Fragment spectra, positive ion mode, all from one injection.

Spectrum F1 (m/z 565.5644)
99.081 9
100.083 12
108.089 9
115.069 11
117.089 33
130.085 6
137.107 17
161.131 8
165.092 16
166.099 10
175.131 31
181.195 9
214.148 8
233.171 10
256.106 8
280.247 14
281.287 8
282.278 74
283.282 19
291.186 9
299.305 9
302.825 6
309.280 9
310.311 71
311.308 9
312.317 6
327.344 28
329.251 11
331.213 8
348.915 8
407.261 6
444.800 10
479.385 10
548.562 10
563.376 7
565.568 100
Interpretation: Likely N-[2-(hexadecanoylamino)ethyl]octadecanamide, CCCCCCCCCCCCCCCCCC(=O)NCCNC(=O)CCCCCCCCCCCCCCC or a close isomer (C36H72N2O2, [M+H]+). Class: Fatty Acyls. A better scan would help confirm this. Observed at 9.0 min.
Candidates for C36H72N2O2 [M+H]+, with the chance of each: 0.72 N-[2-(hexadecanoylamino)ethyl]octadecanamide, CCCCCCCCCCCCCCCCCC(=O)NCCNC(=O)CCCCCCCCCCCCCCC | 0.28 other
Peak formulas, by exact mass: m/z 565.568 precursor | m/z 310.311 C20H40NO+ | m/z 309.280 C20H37O2+ | m/z 299.305 C18H39N2O+ | m/z 282.278 C18H36NO+ | m/z 181.195 C13H25+ | m/z 161.131 C12H17+ | m/z 137.107 C8H13N2+ | m/z 130.085 C6H12NO2+ | m/z 117.089 C6H13O2+ | m/z 99.081 C6H11O+

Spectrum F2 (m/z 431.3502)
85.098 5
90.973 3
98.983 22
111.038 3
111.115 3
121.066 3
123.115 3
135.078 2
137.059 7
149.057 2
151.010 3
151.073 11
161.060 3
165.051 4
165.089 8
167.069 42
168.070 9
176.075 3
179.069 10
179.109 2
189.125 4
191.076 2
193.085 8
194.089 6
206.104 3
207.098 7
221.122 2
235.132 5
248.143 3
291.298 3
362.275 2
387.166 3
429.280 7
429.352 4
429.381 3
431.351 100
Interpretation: Tentative composition C28H47O3+. Observed at 9.2 min.
Peak formulas, by exact mass: m/z 431.351 precursor | m/z 235.132 C14H19O3+ | m/z 193.085 C11H13O3+ | m/z 189.125 C13H17O+ | m/z 179.069 C10H11O3+ | m/z 167.069 C9H11O3+ | m/z 165.089 C10H13O2+ | m/z 161.060 C10H9O2+ | m/z 151.073 C9H11O2+ | m/z 149.057 C9H9O2+ | m/z 137.059 C8H9O2+ | m/z 135.078 C9H11O+ | m/z 123.115 C9H15+ | m/z 111.115 C8H15+

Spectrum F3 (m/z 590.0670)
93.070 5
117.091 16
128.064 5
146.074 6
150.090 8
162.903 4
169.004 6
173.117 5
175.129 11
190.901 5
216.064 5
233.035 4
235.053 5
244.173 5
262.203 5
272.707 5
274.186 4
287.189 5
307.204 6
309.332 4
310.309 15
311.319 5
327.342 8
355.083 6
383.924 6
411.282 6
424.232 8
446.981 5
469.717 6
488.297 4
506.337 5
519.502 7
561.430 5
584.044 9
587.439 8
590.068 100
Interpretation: Reads as inorganic or metal-containing ion. A better scan would help confirm this. Observed at 8.9 min.

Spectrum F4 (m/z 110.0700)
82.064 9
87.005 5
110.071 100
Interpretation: C5H8N3+; most likely C5H7N3 as [M+H]+. No structure assigned. Observed at 9.3 min.

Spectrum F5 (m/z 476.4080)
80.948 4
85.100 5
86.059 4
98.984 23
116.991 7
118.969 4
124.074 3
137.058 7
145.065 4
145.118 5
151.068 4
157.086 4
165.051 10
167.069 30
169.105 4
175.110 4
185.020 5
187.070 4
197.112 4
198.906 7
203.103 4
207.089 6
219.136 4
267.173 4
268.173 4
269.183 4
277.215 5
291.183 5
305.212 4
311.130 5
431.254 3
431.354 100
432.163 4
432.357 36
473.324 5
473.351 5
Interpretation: Tentative composition C30H54NO3+. A better scan would help confirm this. Observed at 9.2 min.
Peak formulas, by exact mass: m/z 431.354 C28H47O3+ | m/z 305.212 C19H29O3+ | m/z 277.215 C18H29O2+ | m/z 175.110 C12H15O+ | m/z 167.069 C9H11O3+ | m/z 157.086 C8H13O3+ | m/z 145.065 C10H9O+ | m/z 137.058 C8H9O2+ | m/z 85.100 C6H13+

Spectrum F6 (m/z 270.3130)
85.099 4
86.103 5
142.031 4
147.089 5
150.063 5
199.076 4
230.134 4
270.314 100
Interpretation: Composition C18H40N+; not identified further. A better scan would help confirm this. Observed at 9.2 min.

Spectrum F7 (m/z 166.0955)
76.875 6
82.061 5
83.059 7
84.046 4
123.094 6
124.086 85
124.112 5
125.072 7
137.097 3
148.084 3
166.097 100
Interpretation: C8H12N3O+; most likely C8H11N3O as [M+H]+. No structure assigned. A better scan would help confirm this. Observed at 8.7 min.
Peak formulas, by exact mass: m/z 166.097 precursor | m/z 124.086 C6H10N3+ | m/z 83.059 C4H7N2+

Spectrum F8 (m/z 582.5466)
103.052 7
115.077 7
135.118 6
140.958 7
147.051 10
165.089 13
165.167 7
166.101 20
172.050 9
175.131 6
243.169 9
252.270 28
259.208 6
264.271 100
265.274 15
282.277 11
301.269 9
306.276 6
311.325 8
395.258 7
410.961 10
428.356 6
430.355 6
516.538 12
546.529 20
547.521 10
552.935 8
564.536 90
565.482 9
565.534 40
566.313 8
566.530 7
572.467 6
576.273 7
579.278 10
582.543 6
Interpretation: Composition C36H72NO4+; not identified further. A better scan would help confirm this. Observed at 8.8 min.

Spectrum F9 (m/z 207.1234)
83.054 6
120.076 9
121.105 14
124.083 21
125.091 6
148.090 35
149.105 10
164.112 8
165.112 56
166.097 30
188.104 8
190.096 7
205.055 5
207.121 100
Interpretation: Composition C10H15N4O+; not identified further. A better scan would help confirm this. Observed at 8.9 min.
Peak formulas, by exact mass: m/z 207.121 precursor | m/z 190.096 C10H12N3O+ | m/z 166.097 C8H12N3O+ | m/z 165.112 C8H13N4+ | m/z 149.105 C9H13N2+

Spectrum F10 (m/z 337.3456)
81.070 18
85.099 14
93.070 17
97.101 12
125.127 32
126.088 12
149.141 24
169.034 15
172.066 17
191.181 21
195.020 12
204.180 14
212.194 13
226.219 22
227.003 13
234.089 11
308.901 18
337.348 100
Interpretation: Tentative composition C23H45O+. A better scan would help confirm this. Some main peaks are unassigned, so the spectrum may be mixed. Observed at 8.7 min.

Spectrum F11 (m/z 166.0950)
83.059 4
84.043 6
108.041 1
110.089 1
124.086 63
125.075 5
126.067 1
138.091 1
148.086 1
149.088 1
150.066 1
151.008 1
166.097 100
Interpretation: C8H12N3O+; most likely C8H11N3O as [M+H]+. No structure assigned. Observed at 9.3 min.
Candidates for C8H11N3O [M+H]+, with the chance of each: 0.08 CC(=O)Nc1ccc(C)c(N)n1 (in silico) | 0.04 CC(=O)Nc1cc(C)cc(N)n1 (in silico) | 0.03 CC(=O)Nc1nc(N)ccc1C (in silico) | 0.85 other
Peak formulas, by exact mass: m/z 166.097 precursor | m/z 124.086 C6H10N3+ | m/z 84.043 C4H6NO+ | m/z 83.059 C4H7N2+

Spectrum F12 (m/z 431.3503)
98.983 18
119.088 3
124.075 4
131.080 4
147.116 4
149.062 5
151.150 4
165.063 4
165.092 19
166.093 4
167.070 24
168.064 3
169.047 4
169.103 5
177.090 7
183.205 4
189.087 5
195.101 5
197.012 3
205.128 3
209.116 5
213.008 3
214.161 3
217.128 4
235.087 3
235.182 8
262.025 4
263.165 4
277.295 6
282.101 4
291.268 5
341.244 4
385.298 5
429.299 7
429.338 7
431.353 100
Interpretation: Tentative composition C28H47O3+. Observed at 8.7 min.

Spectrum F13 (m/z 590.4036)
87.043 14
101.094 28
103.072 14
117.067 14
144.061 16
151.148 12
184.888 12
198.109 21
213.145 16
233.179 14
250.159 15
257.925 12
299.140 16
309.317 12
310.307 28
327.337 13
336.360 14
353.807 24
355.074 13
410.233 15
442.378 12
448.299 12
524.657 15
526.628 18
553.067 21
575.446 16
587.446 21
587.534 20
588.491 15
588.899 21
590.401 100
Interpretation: Tentative composition C32H57NNaO7+. This ion alone may not settle the call. Observed at 8.9 min.

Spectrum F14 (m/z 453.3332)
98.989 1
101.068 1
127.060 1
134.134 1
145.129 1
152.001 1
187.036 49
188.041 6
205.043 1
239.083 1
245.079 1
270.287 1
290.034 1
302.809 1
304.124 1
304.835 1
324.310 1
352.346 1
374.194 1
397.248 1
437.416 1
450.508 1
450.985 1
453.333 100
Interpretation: Tentative composition C28H46NaO3+. Observed at 9.2 min.
Candidates for C28H46O3 [M+Na]+, with the chance of each: 0.11 Cc1c(O)cc2c(c1C=O)OC(C)(CCCC(C)CCCC(C)CCCC(C)C)CC2 | 0.10 Cc1cc(O)c(C=O)c2c1OC(C)(CCCC(C)CCCC(C)CCCC(C)C)CC2 | 0.06 CC(=O)c1c(O)ccc2c1OC(C)(CCCC(C)CCCC(C)CCCC(C)C)CC2 | 0.04 CC(=O)c1cc2c(cc1O)OC(C)(CCCC(C)CCCC(C)CCCC(C)C)CC2 | 0.69 other

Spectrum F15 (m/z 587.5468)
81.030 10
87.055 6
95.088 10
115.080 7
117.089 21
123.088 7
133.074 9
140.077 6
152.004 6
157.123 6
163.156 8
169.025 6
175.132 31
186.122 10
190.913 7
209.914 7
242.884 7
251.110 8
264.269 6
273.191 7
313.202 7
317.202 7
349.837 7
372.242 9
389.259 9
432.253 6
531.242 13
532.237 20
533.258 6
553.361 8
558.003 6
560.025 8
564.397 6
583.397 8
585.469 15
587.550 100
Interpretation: Composition C36H72N2NaO2+; not identified further. This ion alone may not settle the call. Observed at 9.1 min.

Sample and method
Organism: Homo sapiens
Instrument: maXis
Study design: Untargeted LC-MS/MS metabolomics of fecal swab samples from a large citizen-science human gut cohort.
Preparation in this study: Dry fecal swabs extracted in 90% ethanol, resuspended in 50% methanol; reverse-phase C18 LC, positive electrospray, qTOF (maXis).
Clinical group: unhealthy (not otherwise specified)
Extract: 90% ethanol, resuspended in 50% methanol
Material: feces
Project: AmericanGut3K dataset
Tags: Fecal
Accession: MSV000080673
